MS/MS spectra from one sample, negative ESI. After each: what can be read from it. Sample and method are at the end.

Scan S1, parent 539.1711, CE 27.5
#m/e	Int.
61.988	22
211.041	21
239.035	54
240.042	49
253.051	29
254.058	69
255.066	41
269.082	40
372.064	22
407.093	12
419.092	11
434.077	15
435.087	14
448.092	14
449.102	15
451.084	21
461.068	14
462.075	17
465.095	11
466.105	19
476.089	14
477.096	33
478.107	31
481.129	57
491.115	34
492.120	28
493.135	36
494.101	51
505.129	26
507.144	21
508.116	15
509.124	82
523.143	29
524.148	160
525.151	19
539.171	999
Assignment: Candidate ion formulas, none certain: C24H31N2O10S- 0.42.

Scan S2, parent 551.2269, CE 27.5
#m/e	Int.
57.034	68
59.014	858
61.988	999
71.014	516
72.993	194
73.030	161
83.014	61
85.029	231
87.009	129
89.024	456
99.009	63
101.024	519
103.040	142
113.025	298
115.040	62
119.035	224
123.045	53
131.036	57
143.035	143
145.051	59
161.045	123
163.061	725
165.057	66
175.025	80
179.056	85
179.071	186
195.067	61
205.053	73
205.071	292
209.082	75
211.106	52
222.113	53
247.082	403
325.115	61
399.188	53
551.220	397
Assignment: Fragments with one fitting formula: 101.024 C4H5O3-, 71.014 C3H3O2-, 59.014 C2H3O2-.

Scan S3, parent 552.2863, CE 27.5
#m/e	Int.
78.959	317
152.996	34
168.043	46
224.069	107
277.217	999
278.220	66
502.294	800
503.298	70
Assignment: Tentatively the lipid LPC 18:3 (C26H48NO7P, [M+Cl]-). Estimated probability 0.60.

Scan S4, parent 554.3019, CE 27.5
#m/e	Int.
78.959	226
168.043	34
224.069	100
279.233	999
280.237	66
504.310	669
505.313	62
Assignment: Fragment formulas: 279.233 C18H31O2-, 224.069 C7H15NO5P-. Probably LPC 18:2, C26H50NO7P, as [M+Cl]-. Estimated probability 0.71.

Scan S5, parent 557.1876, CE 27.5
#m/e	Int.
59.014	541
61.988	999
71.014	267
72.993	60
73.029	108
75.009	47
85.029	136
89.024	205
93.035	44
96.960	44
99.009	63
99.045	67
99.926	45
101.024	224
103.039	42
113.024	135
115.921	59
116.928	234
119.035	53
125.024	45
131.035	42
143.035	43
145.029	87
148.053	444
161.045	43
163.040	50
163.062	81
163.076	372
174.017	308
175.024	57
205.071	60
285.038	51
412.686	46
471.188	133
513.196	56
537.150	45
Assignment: Tentative composition C25H33O14-. Estimated probability 0.89.

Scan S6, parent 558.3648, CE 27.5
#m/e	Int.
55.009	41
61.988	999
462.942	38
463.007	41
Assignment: Candidate ion formulas, none certain: C29H52NO9- 0.60.

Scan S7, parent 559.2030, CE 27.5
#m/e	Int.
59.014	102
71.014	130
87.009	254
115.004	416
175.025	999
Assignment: Fragments: 175.025 C6H7O6-, 115.004 C4H3O4-, 87.009 C3H3O3-, 71.014 C3H3O2-. Tentative composition C25H35O14-. Estimated probability 0.58.

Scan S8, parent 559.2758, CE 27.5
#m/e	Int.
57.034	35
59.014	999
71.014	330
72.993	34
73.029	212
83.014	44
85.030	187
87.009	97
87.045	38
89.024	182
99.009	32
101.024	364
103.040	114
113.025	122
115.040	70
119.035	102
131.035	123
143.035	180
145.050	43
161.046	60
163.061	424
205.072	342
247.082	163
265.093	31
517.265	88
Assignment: Ion C27H43O12-, likely [M-H]- of C27H44O12; structure open. Estimated probability 0.90.

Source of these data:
Study organism: Arundina graminifolia
Mass spectrometer: Q Exactive
Dataset: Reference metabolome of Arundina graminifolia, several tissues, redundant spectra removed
